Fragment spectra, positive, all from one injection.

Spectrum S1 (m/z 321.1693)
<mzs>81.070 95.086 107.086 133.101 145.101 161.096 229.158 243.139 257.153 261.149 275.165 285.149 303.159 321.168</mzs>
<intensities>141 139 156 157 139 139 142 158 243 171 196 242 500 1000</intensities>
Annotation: Mass differences fit H2O to 303.159, 2 H2O to 285.149, CH2O2 to 275.165, CH2O2 + H2O to 257.153. Small ions: 133.101 C10H13+, 107.086 C8H11+, 95.086 C7H11+, 81.070 C6H9+. Elutes at 7.0 min.

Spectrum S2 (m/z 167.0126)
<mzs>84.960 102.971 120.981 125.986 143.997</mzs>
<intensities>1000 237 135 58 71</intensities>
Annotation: Reads as inorganic or metal-containing ion. (p = 0.80). Elutes at 7.0 min.

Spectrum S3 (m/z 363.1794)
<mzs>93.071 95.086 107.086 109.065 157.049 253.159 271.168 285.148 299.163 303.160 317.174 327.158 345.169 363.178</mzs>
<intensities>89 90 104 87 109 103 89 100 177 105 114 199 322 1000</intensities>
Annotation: Mass differences fit H2O to 345.169, 2 H2O to 327.158, CH2O2 to 317.174, C2H4O2 to 303.160. Small ions: 109.065 C7H9O+, 107.086 C8H11+, 95.086 C7H11+, 93.071 C7H9+. Elutes at 6.9 min.

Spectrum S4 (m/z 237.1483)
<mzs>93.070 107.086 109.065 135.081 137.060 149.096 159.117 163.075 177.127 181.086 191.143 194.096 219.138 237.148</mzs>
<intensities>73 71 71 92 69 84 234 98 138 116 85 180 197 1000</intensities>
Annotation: Ion C14H21O3+, likely [M+H]+ of C14H20O3; structure open. (p = 0.88). Elutes at 6.9 min.
Annotated peaks: 93.070: C7H9+; 107.086: C8H11+; 109.065: C7H9O+; 135.081: C9H11O+; 137.060: C8H9O2+; 149.096: C10H13O+ (loss of C4H8O2); 159.117: C12H15+ (loss of C2H6O3); 163.075: C10H11O2+ (loss of C4H10O); 177.127: C12H17O+ (loss of C2H4O2); 181.086: C10H13O3+ (loss of C4H8); 191.143: C13H19O+ (loss of CH2O2); 219.138: C14H19O2+ (loss of H2O); 237.148: C14H21O3+ (precursor)

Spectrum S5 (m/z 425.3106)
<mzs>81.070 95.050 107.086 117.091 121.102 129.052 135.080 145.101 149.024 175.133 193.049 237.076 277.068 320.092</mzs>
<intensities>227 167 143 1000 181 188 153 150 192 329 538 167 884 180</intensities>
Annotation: Likely PPG (7), CC(O)COC(C)COC(C)COC(C)COC(C)COC(C)COC(C)CO or a close isomer (C21H44O8, [M+H]+). Likely class: Organooxygen compounds. (p = 0.75). Elutes at 7.0 min.
Candidates for C21H44O8 [M+H]+, with the chance of each: PPG (7), CC(O)COC(C)COC(C)COC(C)COC(C)COC(C)COC(C)CO: 28%; CC(O)COCC(C)OCC(C)OCC(C)OCC(C)OCC(C)OCC(C)O: 3%; something else: 69%
Annotated peaks: 81.070: C6H9+; 95.050: C6H7O+; 107.086: C8H11+; 117.091: C6H13O2+; 121.102: C9H13+; 135.080: C9H11O+; 145.101: C11H13+; 175.133: C9H19O3+

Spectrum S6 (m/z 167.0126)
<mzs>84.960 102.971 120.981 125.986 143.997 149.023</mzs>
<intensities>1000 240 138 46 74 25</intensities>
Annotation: Reads as inorganic or metal-containing ion. (p = 0.80). Elutes at 6.9 min.

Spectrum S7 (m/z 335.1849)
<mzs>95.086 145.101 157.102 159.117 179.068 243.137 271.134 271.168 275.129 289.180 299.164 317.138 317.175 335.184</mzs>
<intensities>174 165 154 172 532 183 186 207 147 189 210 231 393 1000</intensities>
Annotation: Mass differences fit H2O to 317.175, 2 H2O to 299.164, CH2O2 to 289.180. Small ions: 159.117 C12H15+, 157.102 C12H13+, 95.086 C7H11+. Elutes at 6.9 min.

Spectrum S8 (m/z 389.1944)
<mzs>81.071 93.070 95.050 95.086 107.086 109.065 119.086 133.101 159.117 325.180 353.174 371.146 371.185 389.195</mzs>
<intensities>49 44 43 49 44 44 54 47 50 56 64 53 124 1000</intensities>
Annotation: Ion C22H29O6+, likely [M+H]+ of C22H28O6; structure open. A better scan would help confirm this. (p = 0.77). Elutes at 7.0 min.
Candidates for C22H28O6 [M+H]+, with the chance of each: Quassin, COC1=CC(C)C2CC3OC(=O)CC4C(C)=C(OC)C(=O)C(C2(C)C1=O)C34C: 30%; CC12CCC(=O)C=C1CCC1C2C(=O)CC2(C)C1CCC21OC(=O)C(O)C1O: 8%; COC1=CC(C)C2CC3OC(=O)C=C4C(C)C5OCOC5C(C43C)C2(C)C1=O: 8%; CC12C(=CC(=O)CC1C=O)CCC1C2C(=O)CC2(C)C1CCC2(O)C(=O)CO: 5%; CC1CC(=O)C2CC(=O)C3C(C)(C(O)C(=O)C4(C)CC(=O)C(O)=CC34C)C2C1 (in silico): 3%; something else: 46%
Annotated peaks: 81.071: C6H9+; 93.070: C7H9+; 95.050: C6H7O+; 95.086: C7H11+; 107.086: C8H11+; 109.065: C7H9O+; 119.086: C9H11+; 133.101: C10H13+; 159.117: C12H15+; 325.180: C21H25O3+ (loss of CH2O2 + H2O); 371.185: C22H27O5+ (loss of H2O); 389.195: C22H29O6+ (precursor)

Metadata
Source given for the study: environmental samples
MS platform: Q Exactive
Preparation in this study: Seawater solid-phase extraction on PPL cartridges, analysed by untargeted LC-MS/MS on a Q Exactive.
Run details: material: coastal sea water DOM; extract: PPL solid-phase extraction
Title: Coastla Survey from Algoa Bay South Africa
